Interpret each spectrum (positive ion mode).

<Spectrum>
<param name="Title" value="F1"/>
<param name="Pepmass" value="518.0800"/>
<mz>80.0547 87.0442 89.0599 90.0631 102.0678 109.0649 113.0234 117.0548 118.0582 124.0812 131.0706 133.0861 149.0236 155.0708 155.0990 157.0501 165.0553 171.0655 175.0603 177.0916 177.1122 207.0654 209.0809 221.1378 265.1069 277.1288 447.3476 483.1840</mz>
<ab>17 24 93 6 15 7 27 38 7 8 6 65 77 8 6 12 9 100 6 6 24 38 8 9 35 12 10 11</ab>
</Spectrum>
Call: Low-mass fragments fit 171.0655 C8H11O4+, 157.0501 C7H9O4+, 155.0708 C8H11O3+, 133.0861 C6H13O3+, 131.0706 C6H11O3+, 117.0548 C5H9O3+, 113.0234 C5H5O3+, 109.0649 C7H9O+, 89.0599 C4H9O2+, 87.0442 C4H7O2+. Often a marker: 133.0861 (polyethylene glycol unit), 89.0599 (polyethylene glycol unit); isomers are possible. Observed at 6.7 min.

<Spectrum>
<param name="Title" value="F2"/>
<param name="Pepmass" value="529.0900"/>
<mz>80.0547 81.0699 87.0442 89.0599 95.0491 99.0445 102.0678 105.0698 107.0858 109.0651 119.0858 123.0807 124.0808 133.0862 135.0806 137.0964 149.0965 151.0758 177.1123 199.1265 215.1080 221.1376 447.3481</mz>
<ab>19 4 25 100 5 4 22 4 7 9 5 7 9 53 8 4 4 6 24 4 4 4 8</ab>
<ann>"" "C6H9+" "C4H7O2+" "C4H9O2+" "C6H7O+" "C5H7O2+" "" "C8H9+" "C8H11+" "C7H9O+" "C9H11+" "C8H11O+" "" "" "C9H11O+" "C9H13O+" "C10H13O+" "C9H11O2+" "" "" "" "" ""</ann>
</Spectrum>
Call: Best ion formula, uncertain: C27H22KO9+. Confidence 0.56. Observed at 6.8 min.

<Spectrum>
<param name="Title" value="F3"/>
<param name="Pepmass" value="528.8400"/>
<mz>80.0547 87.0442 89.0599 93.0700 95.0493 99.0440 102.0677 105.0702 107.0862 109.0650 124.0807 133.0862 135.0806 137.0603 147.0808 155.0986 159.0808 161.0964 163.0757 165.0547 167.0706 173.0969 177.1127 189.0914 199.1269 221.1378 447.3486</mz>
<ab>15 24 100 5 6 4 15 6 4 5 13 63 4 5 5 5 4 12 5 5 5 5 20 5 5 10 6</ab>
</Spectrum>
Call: Low-mass fragments fit 167.0706 C9H11O3+, 133.0862 C6H13O3+, 109.0650 C7H9O+, 105.0702 C8H9+, 95.0493 C6H7O+, 93.0700 C7H9+, 89.0599 C4H9O2+, 87.0442 C4H7O2+. Often a marker: 133.0862 (polyethylene glycol unit), 89.0599 (polyethylene glycol unit); isomers are possible. Observed at 6.8 min.

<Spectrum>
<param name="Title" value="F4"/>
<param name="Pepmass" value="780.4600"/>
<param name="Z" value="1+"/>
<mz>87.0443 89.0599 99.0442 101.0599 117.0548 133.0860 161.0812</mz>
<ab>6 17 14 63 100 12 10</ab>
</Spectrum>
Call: Low-mass fragments fit 161.0812 C7H13O4+, 133.0860 C6H13O3+, 117.0548 C5H9O3+, 101.0599 C5H9O2+, 99.0442 C5H7O2+, 89.0599 C4H9O2+, 87.0443 C4H7O2+. Often a marker: 89.0599 (polyethylene glycol unit); isomers are possible. Observed at 6.8 min.

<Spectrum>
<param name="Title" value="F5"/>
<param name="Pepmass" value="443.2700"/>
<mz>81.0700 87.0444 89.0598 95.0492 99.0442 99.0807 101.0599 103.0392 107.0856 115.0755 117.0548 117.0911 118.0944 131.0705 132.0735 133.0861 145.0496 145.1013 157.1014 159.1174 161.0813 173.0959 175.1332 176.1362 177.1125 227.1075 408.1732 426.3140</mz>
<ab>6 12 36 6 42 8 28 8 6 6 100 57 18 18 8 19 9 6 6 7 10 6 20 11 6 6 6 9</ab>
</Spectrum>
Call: Low-mass fragments fit 161.0813 C7H13O4+, 159.1174 C12H15+, 157.1014 C12H13+, 145.1013 C11H13+, 145.0496 C6H9O4+, 133.0861 C6H13O3+, 131.0705 C6H11O3+, 117.0911 C6H13O2+, 117.0548 C5H9O3+, 115.0755 C6H11O2+, 107.0856 C8H11+, 103.0392 C4H7O3+, 101.0599 C5H9O2+, 99.0807 C6H11O+, 99.0442 C5H7O2+, 95.0492 C6H7O+, 89.0598 C4H9O2+, 87.0444 C4H7O2+, 81.0700 C6H9+. Often a marker: 133.0861 (polyethylene glycol unit), 89.0598 (polyethylene glycol unit); isomers are possible. Observed at 7.0 min.

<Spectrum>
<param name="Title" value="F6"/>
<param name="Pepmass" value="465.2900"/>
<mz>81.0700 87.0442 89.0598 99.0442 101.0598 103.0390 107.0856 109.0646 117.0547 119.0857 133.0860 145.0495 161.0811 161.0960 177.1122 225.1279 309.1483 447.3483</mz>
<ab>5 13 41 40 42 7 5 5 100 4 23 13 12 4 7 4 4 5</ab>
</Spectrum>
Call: Formula candidates: C23H47O5P2+, score 0.11. Low-mass fragments fit 161.0811 C7H13O4+, 145.0495 C6H9O4+, 133.0860 C6H13O3+, 117.0547 C5H9O3+, 103.0390 C4H7O3+, 101.0598 C5H9O2+, 99.0442 C5H7O2+, 89.0598 C4H9O2+, 87.0442 C4H7O2+. Often a marker: 133.0860 (polyethylene glycol unit), 89.0598 (polyethylene glycol unit); isomers are possible. Observed at 7.0 min.

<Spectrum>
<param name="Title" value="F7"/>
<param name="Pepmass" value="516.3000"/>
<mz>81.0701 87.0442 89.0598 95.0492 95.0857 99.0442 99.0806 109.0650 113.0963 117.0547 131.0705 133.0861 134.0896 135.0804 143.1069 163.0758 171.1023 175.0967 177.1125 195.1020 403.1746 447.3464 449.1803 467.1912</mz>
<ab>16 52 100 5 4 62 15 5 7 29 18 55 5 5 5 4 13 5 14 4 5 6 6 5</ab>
<ann>"C6H9+" "C4H7O2+" "" "C6H7O+" "C7H11+" "C5H7O2+" "C6H11O+" "C7H9O+" "C7H13O+" "C5H9O3+" "C6H11O3+" "" "" "C9H11O+" "C8H15O2+" "C10H11O2+" "C9H15O3+" "C8H15O4+" "" "C11H15O3+" "" "" "" ""</ann>
</Spectrum>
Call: Best ion formula, uncertain: C26H46NO7S+. Confidence 0.56. Observed at 7.0 min.

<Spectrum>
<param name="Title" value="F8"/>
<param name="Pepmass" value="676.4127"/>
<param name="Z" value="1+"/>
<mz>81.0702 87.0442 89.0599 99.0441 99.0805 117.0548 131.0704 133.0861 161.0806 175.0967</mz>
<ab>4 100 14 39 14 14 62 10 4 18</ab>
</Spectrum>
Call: Formula candidates: C30H62NO15+, score 0.51. The first would be C30H58O15 as [M+NH4]+. Assuming C30H62NO15+: fragment formulas: 175.0967 C8H15O4+, 161.0806 C7H13O4+, 133.0861 C6H13O3+, 131.0704 C6H11O3+, 117.0548 C5H9O3+, 99.0805 C6H11O+, 99.0441 C5H7O2+, 89.0599 C4H9O2+, 87.0442 C4H7O2+, 81.0702 C6H9+. Observed at 7.6 min.

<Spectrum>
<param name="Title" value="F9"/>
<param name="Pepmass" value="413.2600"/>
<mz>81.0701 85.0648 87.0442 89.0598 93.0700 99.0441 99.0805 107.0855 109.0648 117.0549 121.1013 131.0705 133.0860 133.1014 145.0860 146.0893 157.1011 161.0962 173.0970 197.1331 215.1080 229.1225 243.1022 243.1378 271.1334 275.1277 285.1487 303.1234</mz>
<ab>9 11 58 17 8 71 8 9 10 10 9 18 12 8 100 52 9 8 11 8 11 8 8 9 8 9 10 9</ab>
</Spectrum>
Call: Low-mass fragments fit 157.1011 C12H13+, 145.0860 C7H13O3+, 133.1014 C10H13+, 133.0860 C6H13O3+, 131.0705 C6H11O3+, 121.1013 C9H13+, 117.0549 C5H9O3+, 109.0648 C7H9O+, 107.0855 C8H11+, 99.0805 C6H11O+, 99.0441 C5H7O2+, 93.0700 C7H9+, 89.0598 C4H9O2+, 87.0442 C4H7O2+, 85.0648 C5H9O+, 81.0701 C6H9+. Often a marker: 89.0598 (polyethylene glycol unit); isomers are possible. Observed at 7.7 min.

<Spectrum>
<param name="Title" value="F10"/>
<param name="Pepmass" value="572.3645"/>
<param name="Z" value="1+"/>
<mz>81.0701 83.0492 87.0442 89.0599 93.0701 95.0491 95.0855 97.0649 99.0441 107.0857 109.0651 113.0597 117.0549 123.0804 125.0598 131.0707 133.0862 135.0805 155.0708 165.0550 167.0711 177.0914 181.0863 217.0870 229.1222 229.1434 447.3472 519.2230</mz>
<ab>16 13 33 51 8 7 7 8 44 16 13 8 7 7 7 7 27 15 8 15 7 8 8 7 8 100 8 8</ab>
<ann>"C6H9+" "C5H7O+" "C4H7O2+" "C4H9O2+" "C7H9+" "C6H7O+" "C7H11+" "C6H9O+" "C5H7O2+" "C8H11+" "C7H9O+" "C6H9O2+" "C5H9O3+" "C8H11O+" "C7H9O2+" "C6H11O3+" "C6H13O3+" "C9H11O+" "C8H11O3+" "C9H9O3+" "C9H11O3+" "C11H13O2+" "C10H13O3+" "C13H13O3+" "C15H17O2+" "C12H21O4+" "" ""</ann>
</Spectrum>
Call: Best ion formula, uncertain: C26H54NO12+. Confidence 0.52. Observed at 8.0 min.

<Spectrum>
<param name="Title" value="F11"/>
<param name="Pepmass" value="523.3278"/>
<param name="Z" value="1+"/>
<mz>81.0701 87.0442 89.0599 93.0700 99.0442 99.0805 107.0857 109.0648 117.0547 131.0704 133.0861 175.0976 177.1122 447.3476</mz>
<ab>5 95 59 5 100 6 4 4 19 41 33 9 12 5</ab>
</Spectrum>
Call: Formula candidates: C29H47O8+, score 0.64. Assuming C29H47O8+: fragments: 175.0976 C8H15O4+, 131.0704 C6H11O3+, 117.0547 C5H9O3+, 109.0648 C7H9O+, 107.0857 C8H11+, 99.0805 C6H11O+, 99.0442 C5H7O2+, 93.0700 C7H9+, 87.0442 C4H7O2+, 81.0701 C6H9+. Observed at 8.0 min.

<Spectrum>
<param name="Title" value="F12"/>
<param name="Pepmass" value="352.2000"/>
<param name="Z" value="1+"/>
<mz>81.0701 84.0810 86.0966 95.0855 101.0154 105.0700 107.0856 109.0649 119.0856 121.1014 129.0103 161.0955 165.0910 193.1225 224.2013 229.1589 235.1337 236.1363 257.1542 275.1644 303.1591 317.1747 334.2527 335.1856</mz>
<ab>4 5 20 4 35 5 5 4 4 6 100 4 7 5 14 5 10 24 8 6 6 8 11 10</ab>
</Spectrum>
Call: Low-mass fragments fit 121.1014 C9H13+, 86.0966 C5H12N+, 84.0810 C5H10N+. Often a marker: 86.0966 (leucine or isoleucine immonium); isomers are possible. Observed at 8.6 min.

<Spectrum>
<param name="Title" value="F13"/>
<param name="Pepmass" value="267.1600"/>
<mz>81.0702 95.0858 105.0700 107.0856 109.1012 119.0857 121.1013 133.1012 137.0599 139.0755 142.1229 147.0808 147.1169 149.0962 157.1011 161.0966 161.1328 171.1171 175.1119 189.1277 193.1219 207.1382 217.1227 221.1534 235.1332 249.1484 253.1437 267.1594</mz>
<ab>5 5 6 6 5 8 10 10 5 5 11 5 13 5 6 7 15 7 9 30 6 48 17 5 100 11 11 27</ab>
<ann>"C6H9+" "C7H11+" "C8H9+" "C8H11+" "C8H13+" "C9H11+" "C9H13+" "C10H13+" "C8H9O2+" "C8H11O2+" "" "C10H11O+" "C11H15+" "C10H13O+" "C12H13+" "C11H13O+" "C12H17+" "C13H15+ (C2H8O4 lost)" "C12H15O+ (C3H8O3 lost)" "C13H17O+ (C2H6O3 lost)" "C12H17O2+ (C3H6O2 lost)" "C13H19O2+ (C2H4O2 lost)" "C14H17O2+ (CH6O2 lost)" "C14H21O2+ (CH2O2 lost)" "C14H19O3+ (CH4O lost)" "C15H21O3+ (H2O lost)" "C14H21O4+ (CH2 lost)" "C15H23O4+ precursor"</ann>
</Spectrum>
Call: Likely formula C15H22O4 ([M+H]+, ion C15H23O4+). Confidence 0.83. Observed at 9.0 min.

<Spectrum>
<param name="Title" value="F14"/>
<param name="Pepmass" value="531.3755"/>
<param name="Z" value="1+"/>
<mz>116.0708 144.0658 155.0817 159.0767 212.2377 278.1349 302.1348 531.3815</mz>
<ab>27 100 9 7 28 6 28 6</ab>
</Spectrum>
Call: Formula candidates: C26H51N4O7+, score 0.51. Assuming C26H51N4O7+: fragment formulas: 302.1348 C12H20N3O6+, 278.1349 C10H20N3O6+, 212.2377 C14H30N+, 159.0767 C6H11N2O3+, 155.0817 C7H11N2O2+, 144.0658 C6H10NO3+, 116.0708 C5H10NO2+. Observed at 9.1 min.

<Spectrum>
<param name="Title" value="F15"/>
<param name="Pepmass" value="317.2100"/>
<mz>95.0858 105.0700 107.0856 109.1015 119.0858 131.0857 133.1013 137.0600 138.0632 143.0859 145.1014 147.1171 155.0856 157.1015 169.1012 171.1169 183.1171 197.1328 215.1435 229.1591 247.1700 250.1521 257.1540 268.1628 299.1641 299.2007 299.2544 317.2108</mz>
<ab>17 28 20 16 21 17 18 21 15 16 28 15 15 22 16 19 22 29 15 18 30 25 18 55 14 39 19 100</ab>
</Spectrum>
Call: Low-mass fragments fit 171.1169 C13H15+, 169.1012 C13H13+, 157.1015 C12H13+, 155.0856 C12H11+, 147.1171 C11H15+, 145.1014 C11H13+, 143.0859 C11H11+, 137.0600 C8H9O2+, 133.1013 C10H13+, 131.0857 C10H11+, 119.0858 C9H11+, 109.1015 C8H13+, 107.0856 C8H11+, 105.0700 C8H9+, 95.0858 C7H11+. Observed at 9.2 min.

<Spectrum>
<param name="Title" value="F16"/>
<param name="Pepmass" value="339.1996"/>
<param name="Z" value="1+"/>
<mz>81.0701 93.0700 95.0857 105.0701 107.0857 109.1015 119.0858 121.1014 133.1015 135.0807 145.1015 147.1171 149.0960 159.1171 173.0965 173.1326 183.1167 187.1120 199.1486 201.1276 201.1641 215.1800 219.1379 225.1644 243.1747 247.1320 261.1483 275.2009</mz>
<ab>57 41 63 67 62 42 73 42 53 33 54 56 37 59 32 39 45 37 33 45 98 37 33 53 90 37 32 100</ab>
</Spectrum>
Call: Formula candidates: C19H31O3S+, score 0.63. Assuming C19H31O3S+: main product ions: 275.2009 C18H27O2+, 261.1483 C16H21O3+, 243.1747 C17H23O+, 225.1644 C17H21+, 219.1379 C14H19O2+, 215.1800 C16H23+, 201.1641 C15H21+, 201.1276 C14H17O+, 199.1486 C15H19+, 187.1120 C13H15O+, 183.1167 C14H15+, 173.1326 C13H17+, 173.0965 C12H13O+, 159.1171 C12H15+, 149.0960 C10H13O+, 147.1171 C11H15+, 145.1015 C11H13+, 135.0807 C9H11O+, 133.1015 C10H13+, 121.1014 C9H13+, 119.0858 C9H11+, 109.1015 C8H13+, 107.0857 C8H11+, 105.0701 C8H9+, 95.0857 C7H11+, 93.0700 C7H9+, 81.0701 C6H9+. Observed at 9.4 min.

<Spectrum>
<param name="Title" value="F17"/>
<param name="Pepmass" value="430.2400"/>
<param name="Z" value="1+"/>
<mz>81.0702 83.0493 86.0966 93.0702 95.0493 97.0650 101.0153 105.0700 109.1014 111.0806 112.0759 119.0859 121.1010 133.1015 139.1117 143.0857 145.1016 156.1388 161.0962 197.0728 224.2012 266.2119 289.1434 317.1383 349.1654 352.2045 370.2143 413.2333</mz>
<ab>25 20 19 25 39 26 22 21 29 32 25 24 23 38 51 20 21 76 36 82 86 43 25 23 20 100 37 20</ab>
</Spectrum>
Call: Low-mass fragments fit 156.1388 C9H18NO+, 145.1016 C11H13+, 143.0857 C11H11+, 139.1117 C9H15O+, 133.1015 C10H13+, 121.1010 C9H13+, 119.0859 C9H11+, 112.0759 C6H10NO+, 111.0806 C7H11O+, 109.1014 C8H13+, 105.0700 C8H9+, 97.0650 C6H9O+, 95.0493 C6H7O+, 93.0702 C7H9+, 86.0966 C5H12N+, 83.0493 C5H7O+, 81.0702 C6H9+. Often a marker: 86.0966 (leucine or isoleucine immonium); isomers are possible. Observed at 9.7 min.

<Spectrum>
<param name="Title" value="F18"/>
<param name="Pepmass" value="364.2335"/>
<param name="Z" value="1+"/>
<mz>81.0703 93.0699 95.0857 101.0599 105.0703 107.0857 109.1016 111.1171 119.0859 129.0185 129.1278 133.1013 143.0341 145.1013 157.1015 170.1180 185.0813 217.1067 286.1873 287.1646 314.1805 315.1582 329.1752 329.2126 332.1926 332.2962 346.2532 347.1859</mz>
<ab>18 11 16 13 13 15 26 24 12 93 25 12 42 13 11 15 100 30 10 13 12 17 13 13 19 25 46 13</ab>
<ann>"C6H9+" "C7H9+" "C7H11+" "C5H9O2+" "C8H9+" "C8H11+" "C8H13+" "C8H15+" "C9H11+" "C5H5O4+" "C8H17O+" "C10H13+" "C6H7O4+" "C11H13+" "C12H13+" "C9H16NO2+" "C9H13O4+" "C10H17O5+" "" "" "" "" "" "" "" "" "" ""</ann>
</Spectrum>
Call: Likely formula C17H30O7 ([M+NH4]+, ion C17H34NO7+). This scan alone may not settle the call. Confidence 0.88. Observed at 9.8 min.

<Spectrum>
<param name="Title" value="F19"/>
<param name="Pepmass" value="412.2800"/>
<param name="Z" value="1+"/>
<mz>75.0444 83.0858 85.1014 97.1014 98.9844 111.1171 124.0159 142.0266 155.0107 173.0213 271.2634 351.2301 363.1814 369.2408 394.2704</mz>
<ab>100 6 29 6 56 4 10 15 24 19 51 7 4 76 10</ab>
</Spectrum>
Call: Low-mass fragments fit 97.1014 C7H13+, 85.1014 C6H13+, 83.0858 C6H11+, 75.0444 C3H7O2+. Observed at 9.8 min.

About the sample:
Source given for the study: environmental samples
Instrument: Q Exactive
Run details: material: reef seawater dissolved organic matter (PPL extract); extract: solid-phase extraction (PPL); setting: coral reef, Moorea
Study: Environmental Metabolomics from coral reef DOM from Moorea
